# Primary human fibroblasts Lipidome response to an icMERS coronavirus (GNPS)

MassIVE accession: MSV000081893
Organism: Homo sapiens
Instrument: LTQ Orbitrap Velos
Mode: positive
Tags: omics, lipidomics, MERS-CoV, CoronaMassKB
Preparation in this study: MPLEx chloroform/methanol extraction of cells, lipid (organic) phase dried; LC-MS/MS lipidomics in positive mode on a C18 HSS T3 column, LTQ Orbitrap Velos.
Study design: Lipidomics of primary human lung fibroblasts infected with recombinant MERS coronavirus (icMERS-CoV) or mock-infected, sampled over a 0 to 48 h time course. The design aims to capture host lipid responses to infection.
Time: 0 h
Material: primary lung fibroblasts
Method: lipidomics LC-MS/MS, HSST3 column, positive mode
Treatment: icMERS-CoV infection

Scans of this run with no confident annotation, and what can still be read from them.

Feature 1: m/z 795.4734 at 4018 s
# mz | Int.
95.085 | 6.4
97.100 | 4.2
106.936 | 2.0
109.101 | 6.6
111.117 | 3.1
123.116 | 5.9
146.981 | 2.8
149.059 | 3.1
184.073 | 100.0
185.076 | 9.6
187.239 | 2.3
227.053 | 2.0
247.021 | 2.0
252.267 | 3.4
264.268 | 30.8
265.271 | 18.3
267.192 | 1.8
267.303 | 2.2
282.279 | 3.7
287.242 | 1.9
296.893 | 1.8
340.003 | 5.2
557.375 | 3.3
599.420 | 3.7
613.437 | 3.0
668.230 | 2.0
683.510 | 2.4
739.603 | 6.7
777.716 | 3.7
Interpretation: By mass alone: 109.101 C8H13+, 95.085 C7H11+.

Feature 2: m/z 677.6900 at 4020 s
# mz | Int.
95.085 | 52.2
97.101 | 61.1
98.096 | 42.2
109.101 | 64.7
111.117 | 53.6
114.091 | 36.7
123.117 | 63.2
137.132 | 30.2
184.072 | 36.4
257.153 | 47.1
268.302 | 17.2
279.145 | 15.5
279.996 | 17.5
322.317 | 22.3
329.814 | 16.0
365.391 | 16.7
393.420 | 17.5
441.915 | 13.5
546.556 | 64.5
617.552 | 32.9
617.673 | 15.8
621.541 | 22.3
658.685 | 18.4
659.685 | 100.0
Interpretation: Precursor loses C2H4O2 to 617.673. By mass alone: 123.117 C9H15+, 111.117 C8H15+, 109.101 C8H13+, 98.096 C6H12N+, 97.101 C7H13+, 95.085 C7H11+. Formula candidates: C44H89N2O2+, score 0.20.

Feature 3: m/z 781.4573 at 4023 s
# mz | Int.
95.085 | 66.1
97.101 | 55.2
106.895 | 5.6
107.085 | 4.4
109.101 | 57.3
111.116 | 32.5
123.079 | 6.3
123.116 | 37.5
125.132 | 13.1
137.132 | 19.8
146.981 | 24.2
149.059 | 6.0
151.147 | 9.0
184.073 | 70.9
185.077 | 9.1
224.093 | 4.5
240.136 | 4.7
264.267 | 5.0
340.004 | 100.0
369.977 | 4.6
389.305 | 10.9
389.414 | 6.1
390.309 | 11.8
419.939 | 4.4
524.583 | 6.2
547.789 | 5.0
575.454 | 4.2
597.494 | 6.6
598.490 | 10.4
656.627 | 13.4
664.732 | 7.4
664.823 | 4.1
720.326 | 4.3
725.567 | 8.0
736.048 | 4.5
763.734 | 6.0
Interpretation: By mass alone: 137.132 C10H17+, 125.132 C9H17+, 123.116 C9H15+, 111.116 C8H15+, 109.101 C8H13+, 97.101 C7H13+, 95.085 C7H11+.

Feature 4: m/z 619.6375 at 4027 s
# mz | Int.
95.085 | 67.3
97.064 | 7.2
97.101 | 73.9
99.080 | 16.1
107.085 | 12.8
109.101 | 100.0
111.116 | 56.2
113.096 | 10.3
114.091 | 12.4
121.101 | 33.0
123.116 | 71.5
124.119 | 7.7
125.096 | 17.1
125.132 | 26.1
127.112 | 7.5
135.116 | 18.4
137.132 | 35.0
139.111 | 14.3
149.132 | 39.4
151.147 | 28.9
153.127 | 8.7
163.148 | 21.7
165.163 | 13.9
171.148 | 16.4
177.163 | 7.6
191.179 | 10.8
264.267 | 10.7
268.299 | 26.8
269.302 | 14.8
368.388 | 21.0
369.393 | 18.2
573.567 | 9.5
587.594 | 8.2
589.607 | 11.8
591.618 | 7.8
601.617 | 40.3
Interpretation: Ion C42H83O2+, likely [M+H]+ of C42H82O2; structure open.
Peak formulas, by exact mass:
95.085 C7H11+
97.064 C6H9O+
97.101 C7H13+
99.080 C6H11O+
107.085 C8H11+
109.101 C8H13+
111.116 C8H15+
113.096 C7H13O+
121.101 C9H13+
123.116 C9H15+
125.096 C8H13O+
125.132 C9H17+
127.112 C8H15O+
135.116 C10H15+
137.132 C10H17+
139.111 C9H15O+
149.132 C11H17+
151.147 C11H19+
153.127 C10H17O+
163.148 C12H19+
165.163 C12H21+
177.163 C13H21+
191.179 C14H23+

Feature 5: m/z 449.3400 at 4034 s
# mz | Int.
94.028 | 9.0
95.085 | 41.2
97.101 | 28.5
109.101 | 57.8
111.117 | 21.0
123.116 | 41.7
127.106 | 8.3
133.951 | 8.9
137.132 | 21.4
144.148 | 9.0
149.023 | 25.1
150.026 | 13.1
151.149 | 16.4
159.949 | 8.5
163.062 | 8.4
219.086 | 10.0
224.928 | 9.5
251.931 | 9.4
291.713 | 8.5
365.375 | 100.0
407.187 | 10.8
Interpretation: By mass alone: 151.149 C11H19+, 144.148 C7H18N3+, 137.132 C10H17+, 123.116 C9H15+, 111.117 C8H15+, 109.101 C8H13+, 97.101 C7H13+, 95.085 C7H11+.

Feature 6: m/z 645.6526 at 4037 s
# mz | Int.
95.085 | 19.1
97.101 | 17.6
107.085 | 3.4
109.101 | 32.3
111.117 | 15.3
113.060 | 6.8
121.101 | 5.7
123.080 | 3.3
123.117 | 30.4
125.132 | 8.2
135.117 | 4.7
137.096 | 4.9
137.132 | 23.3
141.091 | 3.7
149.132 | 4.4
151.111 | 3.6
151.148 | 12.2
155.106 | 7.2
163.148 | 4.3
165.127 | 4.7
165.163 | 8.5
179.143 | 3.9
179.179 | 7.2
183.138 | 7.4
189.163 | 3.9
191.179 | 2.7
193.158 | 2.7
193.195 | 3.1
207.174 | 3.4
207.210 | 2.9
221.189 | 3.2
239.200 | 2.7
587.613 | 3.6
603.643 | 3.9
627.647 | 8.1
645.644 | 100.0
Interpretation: Precursor loses C2H2O to 603.643. Formula candidates: C44H85O2+, score 0.73. Assuming C44H85O2+: fragment formulas: 627.647 C44H83O+, 603.643 C42H83O+, 587.613 C41H79O+, 239.200 C15H27O2+, 221.189 C15H25O+, 207.210 C15H27+, 207.174 C14H23O+, 193.195 C14H25+, 193.158 C13H21O+, 191.179 C14H23+, 189.163 C14H21+, 183.138 C11H19O2+, 179.179 C13H23+, 179.143 C12H19O+, 165.163 C12H21+, 165.127 C11H17O+, 163.148 C12H19+, 155.106 C9H15O2+, 151.148 C11H19+, 151.111 C10H15O+, 149.132 C11H17+, 141.091 C8H13O2+, 137.132 C10H17+, 137.096 C9H13O+, 135.117 C10H15+, 125.132 C9H17+, 123.117 C9H15+, 123.080 C8H11O+, 121.101 C9H13+, 113.060 C6H9O2+, 111.117 C8H15+, 109.101 C8H13+, 107.085 C8H11+, 97.101 C7H13+, 95.085 C7H11+.

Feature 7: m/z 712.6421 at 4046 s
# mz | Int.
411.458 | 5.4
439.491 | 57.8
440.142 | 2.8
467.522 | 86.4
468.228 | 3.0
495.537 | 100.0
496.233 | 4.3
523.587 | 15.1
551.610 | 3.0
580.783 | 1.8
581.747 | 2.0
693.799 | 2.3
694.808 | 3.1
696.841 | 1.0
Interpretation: The ion is C43H86NO6+. A better scan would help confirm this.

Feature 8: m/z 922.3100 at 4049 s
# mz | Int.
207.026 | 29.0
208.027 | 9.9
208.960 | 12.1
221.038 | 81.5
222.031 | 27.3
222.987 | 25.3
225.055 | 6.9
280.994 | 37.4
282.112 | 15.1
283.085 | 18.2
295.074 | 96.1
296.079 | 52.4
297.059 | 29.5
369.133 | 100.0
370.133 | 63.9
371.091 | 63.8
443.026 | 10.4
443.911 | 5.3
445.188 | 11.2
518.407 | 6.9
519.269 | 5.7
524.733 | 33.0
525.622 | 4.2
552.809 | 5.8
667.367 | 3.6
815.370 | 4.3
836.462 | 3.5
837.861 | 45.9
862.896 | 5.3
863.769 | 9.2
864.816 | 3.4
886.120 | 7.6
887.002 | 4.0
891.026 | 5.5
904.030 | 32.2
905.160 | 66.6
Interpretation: Reads as siloxane background ion. A better scan would help confirm this.

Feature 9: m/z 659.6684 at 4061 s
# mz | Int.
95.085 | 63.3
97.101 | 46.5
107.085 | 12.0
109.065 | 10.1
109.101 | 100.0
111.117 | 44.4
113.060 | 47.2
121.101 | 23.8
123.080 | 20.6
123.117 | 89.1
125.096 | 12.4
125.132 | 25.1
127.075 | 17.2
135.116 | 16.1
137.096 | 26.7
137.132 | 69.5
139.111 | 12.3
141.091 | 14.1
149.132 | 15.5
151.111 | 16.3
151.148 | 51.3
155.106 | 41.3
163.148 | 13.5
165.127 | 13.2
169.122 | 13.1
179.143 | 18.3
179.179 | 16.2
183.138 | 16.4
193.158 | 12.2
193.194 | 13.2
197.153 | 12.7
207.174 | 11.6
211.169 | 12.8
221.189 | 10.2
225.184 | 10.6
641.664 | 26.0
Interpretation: Formula candidates: C45H87O2+, score 0.66. Assuming C45H87O2+: main product ions: 225.184 C14H25O2+, 221.189 C15H25O+, 211.169 C13H23O2+, 207.174 C14H23O+, 197.153 C12H21O2+, 193.194 C14H25+, 193.158 C13H21O+, 183.138 C11H19O2+, 179.179 C13H23+, 179.143 C12H19O+, 169.122 C10H17O2+, 165.127 C11H17O+, 163.148 C12H19+, 155.106 C9H15O2+, 151.148 C11H19+, 151.111 C10H15O+, 149.132 C11H17+, 141.091 C8H13O2+, 139.111 C9H15O+, 137.132 C10H17+, 137.096 C9H13O+, 135.116 C10H15+, 127.075 C7H11O2+, 125.132 C9H17+, 125.096 C8H13O+, 123.117 C9H15+, 123.080 C8H11O+, 121.101 C9H13+, 113.060 C6H9O2+, 111.117 C8H15+, 109.101 C8H13+, 109.065 C7H9O+, 107.085 C8H11+, 97.101 C7H13+, 95.085 C7H11+.

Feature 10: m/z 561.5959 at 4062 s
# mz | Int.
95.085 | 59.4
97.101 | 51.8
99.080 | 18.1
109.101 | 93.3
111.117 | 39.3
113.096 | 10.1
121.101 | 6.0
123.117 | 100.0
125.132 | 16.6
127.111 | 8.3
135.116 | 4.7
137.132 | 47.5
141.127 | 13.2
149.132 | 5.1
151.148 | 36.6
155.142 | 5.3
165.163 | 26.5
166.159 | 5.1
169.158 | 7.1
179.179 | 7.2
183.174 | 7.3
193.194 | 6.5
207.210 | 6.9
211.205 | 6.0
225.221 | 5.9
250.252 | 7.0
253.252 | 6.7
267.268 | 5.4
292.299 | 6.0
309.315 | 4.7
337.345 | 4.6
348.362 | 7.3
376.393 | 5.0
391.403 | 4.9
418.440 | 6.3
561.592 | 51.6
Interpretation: Best ion formula, uncertain: C39H77O+.
Chance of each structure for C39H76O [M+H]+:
nonatriacont-30-en-2-one, CCCCCCCCC=CCCCCCCCCCCCCCCCCCCCCCCCCCCCC(C)=O (0.35)
other (0.65)
Peak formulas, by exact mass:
95.085 C7H11+
97.101 C7H13+
99.080 C6H11O+
109.101 C8H13+
111.117 C8H15+
113.096 C7H13O+
121.101 C9H13+
123.117 C9H15+
125.132 C9H17+
127.111 C8H15O+
135.116 C10H15+
137.132 C10H17+
141.127 C9H17O+
149.132 C11H17+
151.148 C11H19+
155.142 C10H19O+
165.163 C12H21+
169.158 C11H21O+
179.179 C13H23+
183.174 C12H23O+
193.194 C14H25+
207.210 C15H27+
211.205 C14H27O+
225.221 C15H29O+
253.252 C17H33O+
267.268 C18H35O+
309.315 C21H41O+
337.345 C23H45O+
561.592 C39H77O+ (precursor)

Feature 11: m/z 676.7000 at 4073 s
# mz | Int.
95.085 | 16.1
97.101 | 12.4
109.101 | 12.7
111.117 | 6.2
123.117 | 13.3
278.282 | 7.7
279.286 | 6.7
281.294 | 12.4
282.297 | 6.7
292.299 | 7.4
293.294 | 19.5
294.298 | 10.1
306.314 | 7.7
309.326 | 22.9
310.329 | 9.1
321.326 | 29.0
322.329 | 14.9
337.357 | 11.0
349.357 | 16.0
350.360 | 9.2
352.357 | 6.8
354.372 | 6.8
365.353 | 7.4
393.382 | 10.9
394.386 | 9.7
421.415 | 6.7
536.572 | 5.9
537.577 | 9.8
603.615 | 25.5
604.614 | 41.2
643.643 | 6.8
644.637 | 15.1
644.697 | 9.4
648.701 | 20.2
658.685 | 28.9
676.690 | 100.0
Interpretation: By mass alone: 123.117 C9H15+, 111.117 C8H15+, 109.101 C8H13+, 97.101 C7H13+, 95.085 C7H11+.

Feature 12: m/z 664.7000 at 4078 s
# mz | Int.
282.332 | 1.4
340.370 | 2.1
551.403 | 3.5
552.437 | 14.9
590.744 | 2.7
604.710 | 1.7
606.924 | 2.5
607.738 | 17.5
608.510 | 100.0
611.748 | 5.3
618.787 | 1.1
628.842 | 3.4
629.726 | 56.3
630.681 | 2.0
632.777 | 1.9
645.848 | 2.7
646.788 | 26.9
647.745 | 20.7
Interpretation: Best ion formula, uncertain: C44H90NO2+. A better scan would help confirm this. Some main peaks are unassigned, so the spectrum may be mixed.

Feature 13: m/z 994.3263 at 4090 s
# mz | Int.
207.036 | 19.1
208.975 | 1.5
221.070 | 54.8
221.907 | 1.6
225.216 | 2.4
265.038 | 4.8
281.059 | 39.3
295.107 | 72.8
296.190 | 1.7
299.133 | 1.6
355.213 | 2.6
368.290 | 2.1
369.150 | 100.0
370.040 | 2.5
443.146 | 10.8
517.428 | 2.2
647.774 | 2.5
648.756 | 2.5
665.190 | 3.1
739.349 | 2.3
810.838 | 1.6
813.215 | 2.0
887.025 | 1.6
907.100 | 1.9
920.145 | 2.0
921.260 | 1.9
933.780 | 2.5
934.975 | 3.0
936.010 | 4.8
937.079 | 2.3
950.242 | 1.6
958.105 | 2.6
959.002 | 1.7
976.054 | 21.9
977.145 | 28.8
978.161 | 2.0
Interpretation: Reads as siloxane background ion. A better scan would help confirm this.

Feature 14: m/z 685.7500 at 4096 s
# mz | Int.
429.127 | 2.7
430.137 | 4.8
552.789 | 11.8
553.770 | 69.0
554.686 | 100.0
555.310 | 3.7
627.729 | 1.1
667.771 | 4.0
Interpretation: Reads as inorganic or metal-containing ion.

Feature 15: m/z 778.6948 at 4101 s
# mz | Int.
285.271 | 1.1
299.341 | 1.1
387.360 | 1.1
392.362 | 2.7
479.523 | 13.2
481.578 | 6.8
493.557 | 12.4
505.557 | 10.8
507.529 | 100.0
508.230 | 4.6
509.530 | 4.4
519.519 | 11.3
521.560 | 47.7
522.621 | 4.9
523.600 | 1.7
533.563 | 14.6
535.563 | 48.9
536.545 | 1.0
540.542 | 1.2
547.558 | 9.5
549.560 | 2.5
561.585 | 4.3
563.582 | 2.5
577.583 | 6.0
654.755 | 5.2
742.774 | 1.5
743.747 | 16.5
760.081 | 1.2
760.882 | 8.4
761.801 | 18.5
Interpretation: The ion is C48H92NO6+. A better scan would help confirm this.

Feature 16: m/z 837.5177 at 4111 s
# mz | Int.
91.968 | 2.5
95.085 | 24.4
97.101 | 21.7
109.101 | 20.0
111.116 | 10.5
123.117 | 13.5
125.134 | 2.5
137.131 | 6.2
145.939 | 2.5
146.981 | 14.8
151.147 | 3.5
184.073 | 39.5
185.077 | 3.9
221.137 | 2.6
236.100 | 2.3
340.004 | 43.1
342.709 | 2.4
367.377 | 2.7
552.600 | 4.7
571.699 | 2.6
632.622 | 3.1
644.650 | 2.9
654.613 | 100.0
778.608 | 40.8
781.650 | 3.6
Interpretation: By mass alone: 123.117 C9H15+, 111.116 C8H15+, 109.101 C8H13+, 97.101 C7H13+, 95.085 C7H11+.
